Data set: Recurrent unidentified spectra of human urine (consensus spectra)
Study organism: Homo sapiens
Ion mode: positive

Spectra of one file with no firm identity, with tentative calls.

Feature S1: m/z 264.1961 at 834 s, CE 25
above 30% of base peak at m/z 58.065 [C3H8N+].
below 10% at m/z 264.196 [C16H26NO2+ precursor].
Annotation: [M+H]+ of C16H25NO2; a weak lead is Tramadol, COc1cccc(C2(O)CCCCC2CN(C)C)c1 or something close to it. This scan alone may not settle the call. (p = 0.58).
Structure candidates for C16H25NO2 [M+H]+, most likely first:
  Tramadol, COc1cccc(C2(O)CCCCC2CN(C)C)c1: 41%
  Desvenlafaxine, CN(C)CC(c1ccc(O)cc1)C1(O)CCCCC1: 13%
  CC1CCCC(CN(C)C)C1(O)c1cccc(O)c1: 4%
  CC1CCC(CN(C)C)C(O)(c2cccc(O)c2)C1: 3%
  other: 39%

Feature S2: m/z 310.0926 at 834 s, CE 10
above 30% of base peak at m/z 134.060 [C8H8NO+]; 310.092 [C14H16NO7+ precursor].
10-30% at m/z 287.080.
below 10% at m/z 269.069; 274.092; 286.908; 292.153.
Annotation: Ion C14H16NO7+, likely [M+H]+ of C14H15NO7; structure open. This scan alone may not settle the call. (p = 0.86).
Structure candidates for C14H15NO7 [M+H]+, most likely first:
  O=C(Oc1c[nH]c2ccccc12)C1OC(O)(CO)C(O)C1O: 25%
  Indoxyl-beta-glucuronide, O=C(O)C1OC(Oc2c[nH]c3ccccc23)C(O)C(O)C1O: 13%
  other: 62%

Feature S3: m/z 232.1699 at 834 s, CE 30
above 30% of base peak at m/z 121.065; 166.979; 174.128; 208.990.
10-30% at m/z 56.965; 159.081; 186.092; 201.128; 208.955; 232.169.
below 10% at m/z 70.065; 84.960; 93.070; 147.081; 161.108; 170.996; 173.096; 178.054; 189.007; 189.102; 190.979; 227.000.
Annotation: Ion formula probably C15H22NO+. Much of the strong signal is not assigned to this ion.

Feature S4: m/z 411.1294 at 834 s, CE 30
above 30% of base peak at m/z 207.102 [C12H15O3+].
10-30% at m/z 141.018 [C6H5O4+]; 161.096 [C11H13O+]; 189.091 [C12H13O2+]; 235.096 [C13H15O4+].
below 10% at m/z 85.029; 119.086 [C9H11+]; 175.076 [C11H11O2+]; 276.069.
Annotation: Ion formula probably C19H23O10+. Possibly formed in the source. (p = 0.62)

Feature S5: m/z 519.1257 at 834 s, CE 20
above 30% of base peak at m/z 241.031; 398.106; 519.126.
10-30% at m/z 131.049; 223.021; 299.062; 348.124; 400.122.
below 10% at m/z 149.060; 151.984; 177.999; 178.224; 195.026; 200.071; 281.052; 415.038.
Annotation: Tentative formulas, best first: C24H27N2O7S2+ 0.44.

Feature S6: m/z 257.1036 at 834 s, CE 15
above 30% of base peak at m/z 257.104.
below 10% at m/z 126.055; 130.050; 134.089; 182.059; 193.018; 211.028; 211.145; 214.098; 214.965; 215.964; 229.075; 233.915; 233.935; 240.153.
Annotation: Ion formula probably C13H13N4O2+. This scan alone may not settle the call.

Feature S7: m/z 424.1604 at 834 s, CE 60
above 30% of base peak at m/z 172.076 [C11H10NO+].
10-30% at m/z 85.029 [C4H5O2+]; 95.013 [C5H3O2+]; 107.049 [C7H7O+]; 145.065 [C10H9O+]; 157.065 [C11H9O+]; 185.096 [C13H13O+]; 200.107 [C13H14NO+].
below 10% at m/z 79.054 [C6H7+]; 95.049; 113.023 [C5H5O3+]; 131.049; 141.018 [C6H5O4+]; 144.057; 150.055; 155.086; 157.101 [C12H13+]; 159.068; 165.070 [C13H9+]; 173.096 [C12H13O+]; 183.081 [C13H11O+]; 218.117.
Annotation: Ion C20H26NO9+, likely [M+H]+ of C20H25NO9; structure open. (p = 0.78)

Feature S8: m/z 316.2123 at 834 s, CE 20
above 30% of base peak at m/z 316.213 [C16H30NO5+ precursor].
10-30% at m/z 99.081 [C6H11O+]; 251.899.
below 10% at m/z 60.081 [C3H10N+]; 81.070 [C6H9+]; 85.029 [C4H5O2+]; 86.097 [C5H12N+]; 106.087 [C4H12NO2+]; 113.096 [C7H13O+]; 155.107 [C9H15O2+]; 178.226; 187.112 [C13H15O+]; 188.116; 214.918; 232.928; 233.889; 239.128 [C13H19O4+ loss of C3H11NO]; 257.138 [C13H21O5+ loss of C3H9N]; 269.910; 270.194; 293.012; 298.145.
Annotation: Ion C16H30NO5+, likely [M+H]+ of C16H29NO5; structure open. (p = 0.81)
